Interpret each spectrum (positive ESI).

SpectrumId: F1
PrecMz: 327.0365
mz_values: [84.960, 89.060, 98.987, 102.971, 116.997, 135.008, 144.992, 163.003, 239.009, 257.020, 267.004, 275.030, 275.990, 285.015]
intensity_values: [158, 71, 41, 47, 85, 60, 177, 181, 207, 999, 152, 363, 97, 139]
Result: Reads as calcium adduct ion (CaC10H16O8Na+). Confidence 0.59. CE 30.

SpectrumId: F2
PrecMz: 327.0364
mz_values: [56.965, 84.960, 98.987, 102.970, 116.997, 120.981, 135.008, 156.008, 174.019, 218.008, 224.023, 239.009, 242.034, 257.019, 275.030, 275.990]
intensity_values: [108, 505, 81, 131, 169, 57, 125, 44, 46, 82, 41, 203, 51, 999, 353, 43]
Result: Reads as calcium adduct ion (CaC10H16O8Na+). Confidence 0.59. CE 50.

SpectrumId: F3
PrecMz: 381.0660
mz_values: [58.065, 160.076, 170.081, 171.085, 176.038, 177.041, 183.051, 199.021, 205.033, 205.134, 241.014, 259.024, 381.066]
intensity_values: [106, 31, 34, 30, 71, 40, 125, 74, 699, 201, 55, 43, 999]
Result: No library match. Formula: undetermined. Precursor loses C6H8O6 to 205.033. Small ions: 58.065 C3H8N+. CE 25.

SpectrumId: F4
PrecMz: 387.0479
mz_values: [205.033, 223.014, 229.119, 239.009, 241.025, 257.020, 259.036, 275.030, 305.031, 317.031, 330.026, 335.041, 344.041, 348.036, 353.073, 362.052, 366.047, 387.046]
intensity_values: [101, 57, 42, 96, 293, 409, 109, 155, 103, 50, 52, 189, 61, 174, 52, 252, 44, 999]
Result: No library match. Formula: undetermined. Precursor loses HNCO to 344.041. CE 25.

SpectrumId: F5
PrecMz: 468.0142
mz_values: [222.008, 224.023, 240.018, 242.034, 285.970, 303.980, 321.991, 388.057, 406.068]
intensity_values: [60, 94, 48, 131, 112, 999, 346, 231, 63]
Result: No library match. Formula: undetermined. Precursor loses SO3 to 388.057. CE 30.

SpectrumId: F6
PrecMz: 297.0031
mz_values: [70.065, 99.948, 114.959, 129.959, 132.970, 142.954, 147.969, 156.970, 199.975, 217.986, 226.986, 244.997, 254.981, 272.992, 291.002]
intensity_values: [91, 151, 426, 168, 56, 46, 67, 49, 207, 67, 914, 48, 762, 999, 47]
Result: Reads as inorganic or metal-containing ion. Confidence 0.80. CE 50.

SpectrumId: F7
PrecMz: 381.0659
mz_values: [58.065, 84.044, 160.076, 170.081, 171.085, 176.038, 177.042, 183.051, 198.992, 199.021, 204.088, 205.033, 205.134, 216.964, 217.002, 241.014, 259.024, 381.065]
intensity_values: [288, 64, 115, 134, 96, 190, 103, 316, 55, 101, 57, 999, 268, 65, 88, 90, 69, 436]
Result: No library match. Formula: undetermined. Precursor loses C6H8O6 to 205.033. Small ions: 170.081 C8H12NO3+, 160.076 C10H10NO+, 84.044 C4H6NO+, 58.065 C3H8N+. CE 30.

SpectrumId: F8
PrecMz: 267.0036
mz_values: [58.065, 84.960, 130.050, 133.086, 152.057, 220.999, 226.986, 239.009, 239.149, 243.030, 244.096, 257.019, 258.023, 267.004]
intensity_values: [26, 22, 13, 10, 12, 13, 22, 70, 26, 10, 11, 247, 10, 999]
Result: Reads as calcium adduct ion (CaC7H7N4O5+). A better scan would help confirm this. Confidence 0.69. CE 10.

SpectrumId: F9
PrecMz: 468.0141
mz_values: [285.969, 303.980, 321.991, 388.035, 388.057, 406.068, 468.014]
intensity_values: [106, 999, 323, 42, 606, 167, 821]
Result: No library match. Formula: undetermined. Precursor loses SO3 to 388.057. CE 15.

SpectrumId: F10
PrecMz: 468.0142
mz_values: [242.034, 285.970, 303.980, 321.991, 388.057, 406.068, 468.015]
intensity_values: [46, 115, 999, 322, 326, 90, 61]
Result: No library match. Formula: undetermined. Precursor loses SO3 to 388.057. CE 25.

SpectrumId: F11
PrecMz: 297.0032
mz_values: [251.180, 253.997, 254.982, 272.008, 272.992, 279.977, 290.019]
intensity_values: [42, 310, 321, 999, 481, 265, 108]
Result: Reads as inorganic or metal-containing ion. A better scan would help confirm this. Confidence 0.78. CE 20.

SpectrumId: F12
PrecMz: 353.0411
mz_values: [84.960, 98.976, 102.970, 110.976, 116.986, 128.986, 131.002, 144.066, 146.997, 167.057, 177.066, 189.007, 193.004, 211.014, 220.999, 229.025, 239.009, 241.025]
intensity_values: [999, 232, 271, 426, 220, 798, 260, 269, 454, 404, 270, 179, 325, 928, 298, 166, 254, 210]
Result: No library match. Formula: undetermined. Precursor loses C5H8O4 to 220.999. Small ions: 167.057 C6H7N4O2+, 144.066 C6H10NO3+. CE 40.

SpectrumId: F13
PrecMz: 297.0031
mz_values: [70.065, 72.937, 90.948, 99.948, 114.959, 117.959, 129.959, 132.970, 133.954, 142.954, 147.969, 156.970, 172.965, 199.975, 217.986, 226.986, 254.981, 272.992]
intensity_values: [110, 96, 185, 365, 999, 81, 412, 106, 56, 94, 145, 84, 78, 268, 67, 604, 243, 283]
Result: Reads as inorganic or metal-containing ion. Confidence 0.80. CE 60.

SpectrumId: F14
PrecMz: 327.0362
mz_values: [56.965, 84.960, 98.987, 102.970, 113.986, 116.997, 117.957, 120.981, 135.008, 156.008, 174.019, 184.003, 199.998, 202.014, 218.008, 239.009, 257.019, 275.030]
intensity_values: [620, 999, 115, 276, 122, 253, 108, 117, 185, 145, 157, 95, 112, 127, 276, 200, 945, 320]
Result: Reads as calcium adduct ion (CaC8H14N3O7Na+). Confidence 0.66. CE 60.

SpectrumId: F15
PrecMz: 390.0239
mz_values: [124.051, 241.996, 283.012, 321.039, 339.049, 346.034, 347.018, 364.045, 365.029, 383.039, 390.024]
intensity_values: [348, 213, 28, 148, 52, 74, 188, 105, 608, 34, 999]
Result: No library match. Formula: undetermined. Precursor loses HNCO to 347.018, CO2 to 346.034. Small ions: 124.051 C5H6N3O+. CE 25.

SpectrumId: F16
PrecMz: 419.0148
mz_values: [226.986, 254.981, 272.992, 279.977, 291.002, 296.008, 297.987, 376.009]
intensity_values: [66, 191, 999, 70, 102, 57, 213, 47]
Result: Reads as inorganic or metal-containing ion. A better scan would help confirm this. Confidence 0.78. CE 50.

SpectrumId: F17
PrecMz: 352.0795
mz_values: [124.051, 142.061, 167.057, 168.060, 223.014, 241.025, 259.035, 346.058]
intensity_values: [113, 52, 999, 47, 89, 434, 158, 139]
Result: Reads as siloxane background ion. Confidence 0.95. CE 40.

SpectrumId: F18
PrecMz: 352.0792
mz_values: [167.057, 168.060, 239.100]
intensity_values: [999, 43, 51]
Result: Reads as siloxane background ion. Confidence 0.95. CE 10.

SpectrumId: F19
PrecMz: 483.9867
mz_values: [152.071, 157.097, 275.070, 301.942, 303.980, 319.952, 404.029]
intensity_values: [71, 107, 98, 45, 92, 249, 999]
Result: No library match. Formula: undetermined. Precursor loses SO3 to 404.029. Small ions: 157.097 C7H13N2O2+, 152.071 C8H10NO2+. CE 25.

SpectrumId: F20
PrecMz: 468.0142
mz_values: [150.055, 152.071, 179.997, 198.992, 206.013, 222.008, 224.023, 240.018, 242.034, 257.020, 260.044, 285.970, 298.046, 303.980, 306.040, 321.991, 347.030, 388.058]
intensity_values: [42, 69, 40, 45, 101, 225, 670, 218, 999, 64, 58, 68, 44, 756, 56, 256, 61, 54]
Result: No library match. Formula: undetermined. Small ions: 152.071 C8H10NO2+. CE 40.

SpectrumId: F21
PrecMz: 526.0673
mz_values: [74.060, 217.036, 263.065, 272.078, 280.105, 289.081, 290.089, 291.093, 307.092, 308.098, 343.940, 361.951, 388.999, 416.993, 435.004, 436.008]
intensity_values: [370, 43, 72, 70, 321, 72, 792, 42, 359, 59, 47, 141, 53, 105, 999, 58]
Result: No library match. Formula: undetermined. Precursor loses C3H9NO2 to 435.004. Small ions: 74.060 C3H8NO+. CE 30.

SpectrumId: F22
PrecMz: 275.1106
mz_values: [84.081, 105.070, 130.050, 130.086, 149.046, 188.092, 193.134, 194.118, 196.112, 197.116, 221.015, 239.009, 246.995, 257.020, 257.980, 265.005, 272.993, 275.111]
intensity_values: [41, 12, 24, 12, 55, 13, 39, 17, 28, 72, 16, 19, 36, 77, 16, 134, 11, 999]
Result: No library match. Formula: undetermined. Small ions: 149.046 C6H5N4O+, 130.086 C6H12NO2+, 130.050 C5H8NO3+, 105.070 C8H9+, 84.081 C5H10N+. CE 25.

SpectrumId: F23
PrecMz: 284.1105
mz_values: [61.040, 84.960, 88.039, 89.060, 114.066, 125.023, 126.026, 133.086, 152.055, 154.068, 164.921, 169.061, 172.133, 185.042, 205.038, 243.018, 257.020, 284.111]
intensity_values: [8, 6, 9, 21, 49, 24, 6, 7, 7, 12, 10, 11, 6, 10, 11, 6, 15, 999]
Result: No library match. Formula: undetermined. Small ions: 172.133 C9H18NO2+, 133.086 C6H13O3+, 114.066 C4H8N3O+, 89.060 C4H9O2+, 88.039 C3H6NO2+. CE 25.

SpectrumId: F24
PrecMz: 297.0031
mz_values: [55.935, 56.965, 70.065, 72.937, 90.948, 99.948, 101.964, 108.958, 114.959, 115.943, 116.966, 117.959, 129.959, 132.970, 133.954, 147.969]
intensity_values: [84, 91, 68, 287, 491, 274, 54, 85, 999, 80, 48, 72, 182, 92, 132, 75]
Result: Reads as inorganic or metal-containing ion. Confidence 0.65. CE 80.

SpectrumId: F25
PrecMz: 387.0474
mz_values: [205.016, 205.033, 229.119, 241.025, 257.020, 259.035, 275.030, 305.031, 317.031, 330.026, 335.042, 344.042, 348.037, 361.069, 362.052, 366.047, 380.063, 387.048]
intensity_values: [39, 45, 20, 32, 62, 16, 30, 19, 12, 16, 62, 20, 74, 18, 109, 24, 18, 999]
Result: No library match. Formula: undetermined. Precursor loses HNCO to 344.042. CE 20.

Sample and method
Study organism: Homo sapiens
Data set: Recurrent unidentified spectra of human urine (consensus spectra)
